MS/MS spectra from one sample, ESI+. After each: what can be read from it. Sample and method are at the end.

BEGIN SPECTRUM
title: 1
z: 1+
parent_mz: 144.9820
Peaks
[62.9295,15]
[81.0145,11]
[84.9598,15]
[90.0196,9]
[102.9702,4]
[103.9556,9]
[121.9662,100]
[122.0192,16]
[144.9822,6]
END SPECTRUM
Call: Likely inorganic or metal-containing ion. Observed at 6.5 min.

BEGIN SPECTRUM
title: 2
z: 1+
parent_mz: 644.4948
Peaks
[57.0703,24] C4H9+
[71.0860,10] C5H11+
[73.0650,8] C4H9O+
[85.1014,14] C6H13+
[89.0598,100] C4H9O2+
[133.0860,39] C6H13O3+
[277.2162,7] C18H29O2+
[323.3991,8]
[373.2862,8]
[587.3508,7]
END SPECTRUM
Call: [M+NH4]+ of C32H66O11; a weak lead is CCCCCCCCCCCCOCCOCCOCCOCCOCCOCCOCCOCCOCCOCCO or something close to it. Likely class: Organooxygen compounds. Observed at 6.9 min.
Candidates for C32H66O11 [M+NH4]+, with the chance of each: CCCCCCCCCCCCOCCOCCOCCOCCOCCOCCOCCOCCOCCOCCO: 0.51; other: 0.49

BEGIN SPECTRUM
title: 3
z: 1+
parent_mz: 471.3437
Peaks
[89.0598,2]
[95.0857,2] C7H11+
[107.0859,2] C8H11+
[165.0913,3] C10H13O2+
[321.2783,3]
[361.1694,2]
[397.1900,3]
[407.1776,3]
[462.5363,2]
[471.3454,100] C28H48NaO4+ precursor
END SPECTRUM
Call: Tentative composition C28H48NaO4+. Observed at 6.8 min.

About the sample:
Source: Rattus norvegicus
MS platform: maXis
Sample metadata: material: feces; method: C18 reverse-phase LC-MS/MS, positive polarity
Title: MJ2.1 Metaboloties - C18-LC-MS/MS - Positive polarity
Tags: MJ2.1 metabolites
